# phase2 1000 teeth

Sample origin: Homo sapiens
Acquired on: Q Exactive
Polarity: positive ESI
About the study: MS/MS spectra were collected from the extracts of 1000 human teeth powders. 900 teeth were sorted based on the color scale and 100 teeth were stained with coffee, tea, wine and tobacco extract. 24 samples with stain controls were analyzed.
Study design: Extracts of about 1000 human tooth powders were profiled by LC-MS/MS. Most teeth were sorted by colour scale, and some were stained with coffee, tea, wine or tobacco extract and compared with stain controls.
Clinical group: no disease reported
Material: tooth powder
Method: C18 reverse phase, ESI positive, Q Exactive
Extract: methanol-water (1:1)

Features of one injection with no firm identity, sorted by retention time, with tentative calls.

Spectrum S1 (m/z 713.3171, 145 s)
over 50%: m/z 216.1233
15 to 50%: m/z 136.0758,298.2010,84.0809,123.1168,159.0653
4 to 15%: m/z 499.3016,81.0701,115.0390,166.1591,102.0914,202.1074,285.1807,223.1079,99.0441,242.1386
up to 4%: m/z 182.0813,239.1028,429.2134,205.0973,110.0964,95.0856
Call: Ion C34H45N6O11+, likely [M+H]+ of C34H44N6O11; structure open. Likely class: Polypeptides.
Ranked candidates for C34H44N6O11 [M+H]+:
- CC(C)CC(NC(=O)C1CCC(=O)N1)C(=O)NC(CO)C(=O)NC(Cc1ccc(O)cc1)C(=O)NCC(=O)NC(Cc1ccc(O)cc1)C(=O)O (in silico), p=0.14
- CCC(C)C(NC(=O)C1CCC(=O)N1)C(=O)NC(CO)C(=O)NC(Cc1ccc(O)cc1)C(=O)NCC(=O)NC(Cc1ccc(O)cc1)C(=O)O (in silico), p=0.04
- something else, p=0.82
Peaks:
- 81.0701: C6H9+
- 84.0809: C5H10N+
- 99.0441: C5H7O2+
- 102.0914: C5H12NO+
- 115.0390: C5H7O3+
- 123.1168: C9H15+
- 136.0758: C8H10NO+
- 159.0653: C7H11O4+
- 166.1591: C11H20N+
- 202.1074: C9H16NO4+
- 216.1233: C10H18NO4+
- 223.1079: C11H15N2O3+
- 242.1386: C12H20NO4+
- 285.1807: C14H25N2O4+
- 298.2010: C16H28NO4+

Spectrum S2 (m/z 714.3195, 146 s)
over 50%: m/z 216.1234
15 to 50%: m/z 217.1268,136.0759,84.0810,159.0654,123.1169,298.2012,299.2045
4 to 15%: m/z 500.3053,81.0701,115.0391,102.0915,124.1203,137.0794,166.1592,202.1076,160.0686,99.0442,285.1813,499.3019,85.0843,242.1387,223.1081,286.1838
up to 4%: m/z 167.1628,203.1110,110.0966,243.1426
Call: Ion C34H45N6O11+, likely [M+H]+ of C34H44N6O11; structure open. What was isolated is the M+1 isotope of that ion.

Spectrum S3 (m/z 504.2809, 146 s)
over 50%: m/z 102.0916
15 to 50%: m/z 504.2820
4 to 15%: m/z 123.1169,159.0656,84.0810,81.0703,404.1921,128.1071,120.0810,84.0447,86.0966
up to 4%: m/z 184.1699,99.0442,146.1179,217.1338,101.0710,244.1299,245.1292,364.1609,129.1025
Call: Best ion formula, uncertain: C20H38N7O8+. This spectrum alone may not be enough to confirm it.
Peaks:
- 81.0703: C6H9+
- 84.0447: C4H6NO+
- 84.0810: C5H10N+
- 86.0966: C5H12N+
- 102.0916: C5H12NO+
- 120.0810: C8H10N+
- 123.1169: C9H15+
- 128.1071: C7H14NO+
- 159.0656: C7H11O4+
- 404.1921: C19H26N5O5+ (loss of CH12N2O3)
- 504.2820: C20H38N7O8+ (precursor)

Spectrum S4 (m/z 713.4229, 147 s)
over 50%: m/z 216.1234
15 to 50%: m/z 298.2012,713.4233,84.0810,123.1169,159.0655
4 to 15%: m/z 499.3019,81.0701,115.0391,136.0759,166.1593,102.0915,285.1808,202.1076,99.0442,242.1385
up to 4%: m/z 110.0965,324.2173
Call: Best ion formula, uncertain: C36H61N2O12+.
Peaks:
- 81.0701: C6H9+
- 84.0810: C5H10N+
- 99.0442: C5H7O2+
- 102.0915: C5H12NO+
- 115.0391: C5H7O3+
- 123.1169: C9H15+
- 136.0759: C8H10NO+
- 159.0655: C7H11O4+
- 166.1593: C11H20N+
- 202.1076: C9H16NO4+
- 216.1234: C10H18NO4+
- 242.1385: C12H20NO4+
- 285.1808: C14H25N2O4+
- 298.2012: C16H28NO4+
- 499.3019: C25H43N2O8+
- 713.4233: C36H61N2O12+ (precursor)

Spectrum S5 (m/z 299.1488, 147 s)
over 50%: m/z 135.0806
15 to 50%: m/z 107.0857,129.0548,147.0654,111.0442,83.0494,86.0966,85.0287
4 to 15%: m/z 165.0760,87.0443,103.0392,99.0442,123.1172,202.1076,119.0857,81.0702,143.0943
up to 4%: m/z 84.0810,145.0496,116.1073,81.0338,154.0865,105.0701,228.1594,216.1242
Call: Low-mass fragments fit 123.1172 C9H15+, 119.0857 C9H11+, 111.0442 C6H7O2+, 107.0857 C8H11+, 103.0392 C4H7O3+, 87.0443 C4H7O2+, 86.0966 C5H12N+, 85.0287 C4H5O2+, 83.0494 C5H7O+. Commonly read as 86.0966 (leucine or isoleucine immonium), though other structures fit.

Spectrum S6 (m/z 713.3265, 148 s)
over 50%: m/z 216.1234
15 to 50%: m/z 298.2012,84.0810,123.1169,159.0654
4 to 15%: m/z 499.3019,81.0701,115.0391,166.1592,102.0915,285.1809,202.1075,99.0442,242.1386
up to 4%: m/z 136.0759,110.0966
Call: Low-mass fragments fit 166.1592 C11H20N+, 123.1169 C9H15+, 115.0391 C5H7O3+, 84.0810 C5H10N+, 81.0701 C6H9+. Commonly read as 84.0810 (lysine or pipecolate immonium), though other structures fit.

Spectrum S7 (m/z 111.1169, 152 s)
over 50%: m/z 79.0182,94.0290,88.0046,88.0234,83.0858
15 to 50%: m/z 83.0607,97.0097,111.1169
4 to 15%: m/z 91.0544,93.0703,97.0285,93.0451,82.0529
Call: Best ion formula, uncertain: C8H15+. Possibly formed in the source.

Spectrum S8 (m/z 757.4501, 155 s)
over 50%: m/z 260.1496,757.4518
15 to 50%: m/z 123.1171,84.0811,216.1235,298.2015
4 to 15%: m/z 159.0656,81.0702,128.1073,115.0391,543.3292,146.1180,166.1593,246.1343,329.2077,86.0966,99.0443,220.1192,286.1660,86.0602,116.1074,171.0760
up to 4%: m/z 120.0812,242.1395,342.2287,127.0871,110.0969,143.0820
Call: Tentative formulas, best first: C38H65N2O13+, score 0.09. Low-mass fragments fit 166.1593 C11H20N+, 146.1180 C7H16NO2+, 128.1073 C7H14NO+, 123.1171 C9H15+, 116.1074 C6H14NO+, 115.0391 C5H7O3+, 99.0443 C5H7O2+, 86.0966 C5H12N+, 86.0602 C4H8NO+, 84.0811 C5H10N+, 81.0702 C6H9+. Commonly read as 84.0811 (lysine or pipecolate immonium), though other structures fit.

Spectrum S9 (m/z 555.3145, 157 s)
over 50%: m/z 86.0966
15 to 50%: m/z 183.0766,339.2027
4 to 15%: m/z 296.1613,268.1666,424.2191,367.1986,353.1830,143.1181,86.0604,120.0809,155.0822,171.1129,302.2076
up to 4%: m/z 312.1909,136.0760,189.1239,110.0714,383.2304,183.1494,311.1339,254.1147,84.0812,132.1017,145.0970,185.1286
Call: Ion C25H43N6O8+, likely [M+H]+ of C25H42N6O8; structure open.
Peaks:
- 86.0604: C4H8NO+
- 86.0966: C5H12N+
- 120.0809: C8H10N+
- 143.1181: C7H15N2O+
- 155.0822: C7H11N2O2+
- 171.1129: C8H15N2O2+
- 183.0766: C8H11N2O3+
- 268.1666: C13H22N3O3+
- 296.1613: C14H22N3O4+
- 302.2076: C14H28N3O4+
- 353.1830: C16H25N4O5+
- 367.1986: C17H27N4O5+ (loss of C8H16N2O3)
- 424.2191: C19H30N5O6+ (loss of C6H13NO2)

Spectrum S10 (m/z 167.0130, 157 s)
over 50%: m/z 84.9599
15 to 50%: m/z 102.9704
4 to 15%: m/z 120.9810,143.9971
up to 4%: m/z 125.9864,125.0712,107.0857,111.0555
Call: Likely inorganic or metal-containing ion.

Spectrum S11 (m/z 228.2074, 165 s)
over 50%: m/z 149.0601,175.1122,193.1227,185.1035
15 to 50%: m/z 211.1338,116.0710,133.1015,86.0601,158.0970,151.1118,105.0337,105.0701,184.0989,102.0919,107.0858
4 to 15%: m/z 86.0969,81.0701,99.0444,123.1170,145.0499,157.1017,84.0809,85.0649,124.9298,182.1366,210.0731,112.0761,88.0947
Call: Best ion formula, uncertain: C12H26N3O+. This scan alone may not settle the call.

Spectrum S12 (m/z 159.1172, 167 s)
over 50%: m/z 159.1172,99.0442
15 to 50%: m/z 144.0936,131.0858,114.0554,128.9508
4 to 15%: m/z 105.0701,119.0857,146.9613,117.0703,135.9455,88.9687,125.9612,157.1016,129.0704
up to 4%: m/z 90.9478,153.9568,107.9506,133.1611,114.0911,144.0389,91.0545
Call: Best ion formula, uncertain: C12H15+. This scan alone may not settle the call.

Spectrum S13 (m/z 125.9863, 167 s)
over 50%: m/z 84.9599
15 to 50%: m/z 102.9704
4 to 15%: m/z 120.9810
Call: Likely calcium adduct ion: CaC3H4NO2+.

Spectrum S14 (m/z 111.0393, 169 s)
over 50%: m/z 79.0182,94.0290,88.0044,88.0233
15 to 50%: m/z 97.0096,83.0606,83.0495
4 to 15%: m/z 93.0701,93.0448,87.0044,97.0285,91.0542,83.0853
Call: No confident match or formula.

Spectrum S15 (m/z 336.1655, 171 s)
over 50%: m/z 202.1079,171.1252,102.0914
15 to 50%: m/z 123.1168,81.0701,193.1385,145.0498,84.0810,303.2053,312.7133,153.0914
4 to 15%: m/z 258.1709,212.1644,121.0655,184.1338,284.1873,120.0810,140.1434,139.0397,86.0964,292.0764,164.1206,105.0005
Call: Best ion formula, uncertain: C14H26NO8+. This scan alone may not settle the call.
Peaks:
- 81.0701: C6H9+
- 121.0655: C8H9O+
- 123.1168: C9H15+
- 139.0397: C7H7O3+ (loss of C7H19NO5)
- 145.0498: C6H9O4+ (loss of C8H17NO4)
- 153.0914: C9H13O2+ (loss of C5H13NO6)
- 184.1338: C10H18NO2+ (loss of C4H8O6)
- 202.1079: C9H16NO4+ (loss of C5H10O4)
- 212.1644: C12H22NO2+ (loss of C2H4O6)
- 258.1709: C13H24NO4+ (loss of CH2O4)

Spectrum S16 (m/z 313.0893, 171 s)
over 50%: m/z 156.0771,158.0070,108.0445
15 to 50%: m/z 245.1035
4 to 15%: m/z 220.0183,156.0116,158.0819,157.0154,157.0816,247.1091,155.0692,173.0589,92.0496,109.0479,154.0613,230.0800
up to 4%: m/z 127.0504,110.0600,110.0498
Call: Tentative formulas, best first: C10H13N6O6+, score 0.29. Low-mass fragments fit 154.0613 C6H8N3O2+, 92.0496 C6H6N+.

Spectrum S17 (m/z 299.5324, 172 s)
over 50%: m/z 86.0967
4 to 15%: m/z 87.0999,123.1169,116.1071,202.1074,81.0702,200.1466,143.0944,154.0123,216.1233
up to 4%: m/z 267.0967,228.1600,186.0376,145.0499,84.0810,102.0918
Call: Low-mass fragments fit 86.0967 C5H12N+, 81.0702 C6H9+. Commonly read as 86.0967 (leucine or isoleucine immonium), though other structures fit.

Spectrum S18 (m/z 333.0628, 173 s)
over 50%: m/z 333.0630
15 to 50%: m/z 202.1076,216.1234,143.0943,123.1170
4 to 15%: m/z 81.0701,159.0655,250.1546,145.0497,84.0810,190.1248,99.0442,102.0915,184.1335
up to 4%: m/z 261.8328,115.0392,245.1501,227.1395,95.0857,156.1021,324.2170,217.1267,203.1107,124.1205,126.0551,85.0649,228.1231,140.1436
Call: Ion formula C12H14N4NaO4S+; adduct and structure open. Another ion of the same compound would help confirm this.

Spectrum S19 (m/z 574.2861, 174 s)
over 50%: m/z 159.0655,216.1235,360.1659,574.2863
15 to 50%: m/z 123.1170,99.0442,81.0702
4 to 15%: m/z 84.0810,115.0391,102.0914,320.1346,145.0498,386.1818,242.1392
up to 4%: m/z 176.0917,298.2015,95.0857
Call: Best ion formula, uncertain: C27H44NO12+.
Peaks:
- 81.0702: C6H9+
- 84.0810: C5H10N+
- 99.0442: C5H7O2+
- 102.0914: C5H12NO+
- 115.0391: C5H7O3+
- 123.1170: C9H15+
- 145.0498: C6H9O4+
- 159.0655: C7H11O4+
- 216.1235: C10H18NO4+
- 242.1392: C12H20NO4+
- 320.1346: C13H22NO8+
- 360.1659: C16H26NO8+
- 386.1818: C18H28NO8+ (loss of C9H16O4)
- 574.2863: C27H44NO12+ (precursor)
